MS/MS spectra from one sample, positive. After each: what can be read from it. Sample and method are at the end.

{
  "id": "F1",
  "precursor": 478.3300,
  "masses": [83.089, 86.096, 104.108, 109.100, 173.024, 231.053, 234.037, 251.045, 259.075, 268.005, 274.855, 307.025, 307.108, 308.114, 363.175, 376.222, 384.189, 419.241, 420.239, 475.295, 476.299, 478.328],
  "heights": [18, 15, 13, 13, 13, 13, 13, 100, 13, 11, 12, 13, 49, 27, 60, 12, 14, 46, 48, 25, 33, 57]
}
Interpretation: Best ion formula, uncertain: C24H49NO6P+. Much of the strong signal is not assigned to this ion. It comes off at 609 s.

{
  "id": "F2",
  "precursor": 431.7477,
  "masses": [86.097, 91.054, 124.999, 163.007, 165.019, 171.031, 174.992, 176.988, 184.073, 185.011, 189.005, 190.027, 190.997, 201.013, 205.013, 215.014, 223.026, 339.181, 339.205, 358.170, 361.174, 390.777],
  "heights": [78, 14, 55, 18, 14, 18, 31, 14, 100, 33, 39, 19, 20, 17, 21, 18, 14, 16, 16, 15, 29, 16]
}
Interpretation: No formula scored well. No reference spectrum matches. It comes off at 611 s.

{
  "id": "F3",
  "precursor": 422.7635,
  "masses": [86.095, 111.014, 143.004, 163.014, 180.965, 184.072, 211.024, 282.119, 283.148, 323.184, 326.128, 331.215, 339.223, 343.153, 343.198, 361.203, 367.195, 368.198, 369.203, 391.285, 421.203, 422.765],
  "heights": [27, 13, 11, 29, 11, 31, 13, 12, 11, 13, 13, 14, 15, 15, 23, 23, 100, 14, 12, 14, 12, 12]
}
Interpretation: No formula scored well. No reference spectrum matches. It comes off at 612 s.

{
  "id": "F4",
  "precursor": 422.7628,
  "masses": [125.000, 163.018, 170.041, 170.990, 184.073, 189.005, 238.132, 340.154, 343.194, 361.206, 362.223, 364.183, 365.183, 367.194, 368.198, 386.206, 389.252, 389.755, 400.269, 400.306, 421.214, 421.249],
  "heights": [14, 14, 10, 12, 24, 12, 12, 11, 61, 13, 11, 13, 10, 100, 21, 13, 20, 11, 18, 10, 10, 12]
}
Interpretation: No formula scored well. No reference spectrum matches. It comes off at 613 s.

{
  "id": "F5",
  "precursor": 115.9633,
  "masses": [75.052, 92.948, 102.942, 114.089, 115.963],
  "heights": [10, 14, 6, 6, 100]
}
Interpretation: Reads as inorganic or metal-containing ion. This scan alone may not settle the call. It comes off at 620 s.

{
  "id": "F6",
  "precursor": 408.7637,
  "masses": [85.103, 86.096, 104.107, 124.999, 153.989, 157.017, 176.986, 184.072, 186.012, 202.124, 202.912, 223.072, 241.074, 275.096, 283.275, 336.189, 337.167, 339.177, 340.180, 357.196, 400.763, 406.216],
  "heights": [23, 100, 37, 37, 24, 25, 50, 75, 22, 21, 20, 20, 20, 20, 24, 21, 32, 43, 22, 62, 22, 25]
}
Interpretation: No formula scored well. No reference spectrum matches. It comes off at 620 s.

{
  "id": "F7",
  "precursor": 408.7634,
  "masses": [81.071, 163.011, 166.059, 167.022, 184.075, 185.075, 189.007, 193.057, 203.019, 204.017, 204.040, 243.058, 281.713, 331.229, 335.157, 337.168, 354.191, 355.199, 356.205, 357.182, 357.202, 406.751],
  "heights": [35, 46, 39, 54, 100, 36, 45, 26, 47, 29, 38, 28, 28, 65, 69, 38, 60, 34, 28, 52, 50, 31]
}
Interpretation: No formula scored well. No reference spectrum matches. It comes off at 623 s.

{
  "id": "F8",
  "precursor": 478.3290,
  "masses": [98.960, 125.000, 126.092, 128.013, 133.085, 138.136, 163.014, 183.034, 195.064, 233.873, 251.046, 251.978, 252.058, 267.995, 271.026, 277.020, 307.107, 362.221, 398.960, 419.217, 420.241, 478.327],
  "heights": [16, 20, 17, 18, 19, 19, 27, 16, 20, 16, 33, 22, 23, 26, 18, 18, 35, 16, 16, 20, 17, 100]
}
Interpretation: Best ion formula, uncertain: C24H49NO6P+. This scan alone may not settle the call. Much of the strong signal is not assigned to this ion. It comes off at 624 s.

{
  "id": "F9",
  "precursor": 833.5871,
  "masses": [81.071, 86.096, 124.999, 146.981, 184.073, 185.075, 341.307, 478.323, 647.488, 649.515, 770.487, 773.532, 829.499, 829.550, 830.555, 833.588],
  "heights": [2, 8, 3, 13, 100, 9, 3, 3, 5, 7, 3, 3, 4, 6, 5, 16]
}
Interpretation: Lipid PC 40:7 (C48H82NO8P, [M+H]+); chains and positions are not fixed. What was isolated is the M+1 isotope of that ion. It comes off at 625 s.

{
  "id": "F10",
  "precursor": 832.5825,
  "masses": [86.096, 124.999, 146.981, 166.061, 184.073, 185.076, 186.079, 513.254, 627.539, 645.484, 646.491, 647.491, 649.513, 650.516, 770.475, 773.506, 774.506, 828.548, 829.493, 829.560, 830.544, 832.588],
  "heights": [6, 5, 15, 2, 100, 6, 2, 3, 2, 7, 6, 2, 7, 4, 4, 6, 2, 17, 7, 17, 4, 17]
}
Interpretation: C48H83NO8P+; most likely C48H82NO8P as [M+H]+. No structure assigned. It comes off at 627 s.
Peaks:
86.096: C5H12N+
124.999: C2H6O4P+
645.484: C36H70O7P+
649.513: C36H74O7P+
773.506: C45H74O8P+ (loss of C3H9N)
832.588: precursor

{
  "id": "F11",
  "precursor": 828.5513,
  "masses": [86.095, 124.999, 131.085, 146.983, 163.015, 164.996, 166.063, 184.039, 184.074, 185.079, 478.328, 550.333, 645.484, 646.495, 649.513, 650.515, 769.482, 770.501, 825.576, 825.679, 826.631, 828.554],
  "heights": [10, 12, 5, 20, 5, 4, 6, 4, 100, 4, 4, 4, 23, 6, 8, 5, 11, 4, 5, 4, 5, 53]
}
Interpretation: Best ion formula, uncertain: C48H79NO8P+. It comes off at 627 s.
Peaks:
86.095: C5H12N+
124.999: C2H6O4P+
131.085: C10H11+
146.983: C4H4O4P+
163.015: C5H8O4P+
166.063: C5H13NO3P+
650.515: C42H68NO4+
769.482: C45H70O8P+ (loss of C3H9N)
828.554: precursor

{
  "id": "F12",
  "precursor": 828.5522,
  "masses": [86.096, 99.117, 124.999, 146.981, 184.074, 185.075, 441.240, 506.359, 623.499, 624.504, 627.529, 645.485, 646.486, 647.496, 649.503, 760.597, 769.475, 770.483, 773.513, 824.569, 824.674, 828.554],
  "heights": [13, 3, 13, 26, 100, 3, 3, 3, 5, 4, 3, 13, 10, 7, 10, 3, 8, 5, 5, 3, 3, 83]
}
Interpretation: Best ion formula, uncertain: C48H79NO8P+. It comes off at 628 s.
Peaks:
86.096: C5H12N+
124.999: C2H6O4P+
769.475: C45H70O8P+ (loss of C3H9N)
828.554: precursor

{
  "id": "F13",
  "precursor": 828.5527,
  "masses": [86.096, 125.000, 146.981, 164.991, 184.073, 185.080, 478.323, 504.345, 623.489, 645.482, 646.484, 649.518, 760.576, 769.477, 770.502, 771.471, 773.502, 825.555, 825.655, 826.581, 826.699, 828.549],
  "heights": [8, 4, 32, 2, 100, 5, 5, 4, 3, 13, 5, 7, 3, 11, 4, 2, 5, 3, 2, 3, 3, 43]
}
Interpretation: Best ion formula, uncertain: C46H80NNaO8P+. Likely class: Glycerophospholipids. It comes off at 629 s.
Peaks:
86.096: C5H12N+
146.981: C2H5NaO4P+
185.080: C9H13O4+
478.323: C22H50NNaO6P+
769.477: C43H71NaO8P+ (loss of C3H9N)
828.549: precursor

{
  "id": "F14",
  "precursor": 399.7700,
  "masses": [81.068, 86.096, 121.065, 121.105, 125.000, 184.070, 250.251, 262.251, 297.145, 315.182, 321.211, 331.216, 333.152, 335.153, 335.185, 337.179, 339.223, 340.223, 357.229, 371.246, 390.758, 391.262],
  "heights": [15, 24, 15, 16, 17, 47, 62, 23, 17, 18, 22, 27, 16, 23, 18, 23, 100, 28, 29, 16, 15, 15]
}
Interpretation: No formula scored well. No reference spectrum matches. It comes off at 630 s.

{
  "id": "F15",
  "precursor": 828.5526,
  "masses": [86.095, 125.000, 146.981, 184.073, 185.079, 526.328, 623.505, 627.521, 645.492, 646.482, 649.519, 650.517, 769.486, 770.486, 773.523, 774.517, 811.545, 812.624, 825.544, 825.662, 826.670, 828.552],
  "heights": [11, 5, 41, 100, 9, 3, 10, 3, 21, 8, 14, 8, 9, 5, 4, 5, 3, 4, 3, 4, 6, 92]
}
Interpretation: Best ion formula, uncertain: C46H80NNaO8P+. It comes off at 630 s.
Peaks:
86.095: C5H12N+
146.981: C2H5NaO4P+
649.519: C43H69O4+
828.552: precursor

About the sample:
MS platform: maXis 4G
Run type: blank
Project: Nobel twin study blood plasma
MassIVE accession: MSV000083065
